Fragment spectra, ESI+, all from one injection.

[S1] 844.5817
strong (>30%): 844.579 [precursor]
medium (5-30%): 184.074 597.498 [C34H71NaO4P+]
weak (<5%): 124.087 186.126 [C11H17NNa+] 505.336 598.487 621.415 675.553
Tentative composition C47H84NNaO8P+. Confidence 0.55. tR 10.5 min.

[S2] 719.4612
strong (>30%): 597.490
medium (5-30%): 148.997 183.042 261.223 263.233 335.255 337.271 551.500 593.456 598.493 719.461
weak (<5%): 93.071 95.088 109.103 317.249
Tentative composition C39H69NaO8P+. tR 10.5 min.

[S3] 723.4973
strong (>30%): 597.489 [C39H65O4+] 598.491
medium (5-30%): 123.118 [C9H15+] 183.042 [C5H12O5P+] 261.222 [C18H29O+] 335.257 337.275 551.509 599.498
weak (<5%): 95.088 109.100 263.238 [C18H31O+] 595.467 721.484
Tentative composition C41H72O8P+. This spectrum alone may not be enough to confirm it. Confidence 0.60. tR 10.9 min.
Ranked candidates for C41H71O8P [M+H]+: CCC=CCC=CCC=CCCCCCCCC(=O)OC(COC(=O)CCCCCCCC=CCC=CCCCCC)COP(=O)(O)OCC, p=0.17; other, p=0.83

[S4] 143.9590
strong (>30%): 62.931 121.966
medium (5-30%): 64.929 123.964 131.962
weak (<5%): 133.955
Likely inorganic or metal-containing ion. Confidence 0.80. tR 11.0 min.

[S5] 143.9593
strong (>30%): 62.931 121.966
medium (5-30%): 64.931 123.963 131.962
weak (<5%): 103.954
Likely inorganic or metal-containing ion. Confidence 0.80. tR 11.2 min.

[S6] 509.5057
strong (>30%): 254.248 [C16H32NO+] 282.279 [C18H36NO+]
medium (5-30%): 189.006 225.229 226.217 [C14H28NO+] 253.265 255.253 271.273 281.298 283.284 284.285 299.305 309.332 310.311 [C20H40NO+] 311.321 507.331 509.508 [precursor]
weak (<5%): 123.118 339.290
Tentatively N-[2-(tetradecanoylamino)ethyl]hexadecanamide, CCCCCCCCCCCCCCCC(=O)NCCNC(=O)CCCCCCCCCCCCC or a related isomer (C32H64N2O2, [M+H]+). Confidence 0.50. tR 11.2 min.
Ranked candidates for C32H64N2O2 [M+H]+: N-[2-(tetradecanoylamino)ethyl]hexadecanamide, CCCCCCCCCCCCCCCC(=O)NCCNC(=O)CCCCCCCCCCCCC, p=0.50; other, p=0.50

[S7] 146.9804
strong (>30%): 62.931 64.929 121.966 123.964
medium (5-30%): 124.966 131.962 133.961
Likely inorganic or metal-containing ion. Confidence 0.80. tR 11.4 min.

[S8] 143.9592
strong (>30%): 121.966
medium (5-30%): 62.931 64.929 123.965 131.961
Likely inorganic or metal-containing ion. Confidence 0.80. tR 11.7 min.

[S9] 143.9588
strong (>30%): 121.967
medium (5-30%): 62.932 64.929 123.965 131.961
Likely inorganic or metal-containing ion. Confidence 0.80. tR 11.7 min.

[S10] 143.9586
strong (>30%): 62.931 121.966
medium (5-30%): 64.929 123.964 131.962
Likely inorganic or metal-containing ion. Confidence 0.80. tR 11.8 min.

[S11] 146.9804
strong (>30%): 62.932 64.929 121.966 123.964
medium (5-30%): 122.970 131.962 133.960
Likely inorganic or metal-containing ion. Confidence 0.80. tR 11.9 min.

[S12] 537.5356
strong (>30%): 282.279 [C18H36NO+]
medium (5-30%): 281.295 [C18H37N2+] 283.283 299.306 [C18H39N2O+] 535.323
weak (<5%): 300.310
Tentatively N-[2-(hexadecanoylamino)ethyl]hexadecanamide, CCCCCCCCCCCCCCCC(=O)NCCNC(=O)CCCCCCCCCCCCCCC or a related isomer (C34H68N2O2, [M+H]+). Confidence 0.68. tR 11.9 min.
Ranked candidates for C34H68N2O2 [M+H]+: N-[2-(hexadecanoylamino)ethyl]hexadecanamide, CCCCCCCCCCCCCCCC(=O)NCCNC(=O)CCCCCCCCCCCCCCC, p=0.68; other, p=0.32

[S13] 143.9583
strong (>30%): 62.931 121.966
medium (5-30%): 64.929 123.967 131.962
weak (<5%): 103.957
Likely inorganic or metal-containing ion. Confidence 0.80. tR 12.3 min.

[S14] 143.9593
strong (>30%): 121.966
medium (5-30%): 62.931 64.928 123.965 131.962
Likely inorganic or metal-containing ion. Confidence 0.80. tR 12.4 min.

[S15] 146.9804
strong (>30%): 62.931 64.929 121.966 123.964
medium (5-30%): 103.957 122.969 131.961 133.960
Likely inorganic or metal-containing ion. Confidence 0.80. tR 12.5 min.

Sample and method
Source given for the study: food metagenome
MS platform: maXis
Method: C18 RP-UHPLC, maXis Impact QTOF, positive mode
Treatment: raw
Extract: ethanol
Material: pineapple
Study: Qiime2 Metabolomics Plugin - Tutorial - Categorical Data
Keywords: categorical data, food
Repository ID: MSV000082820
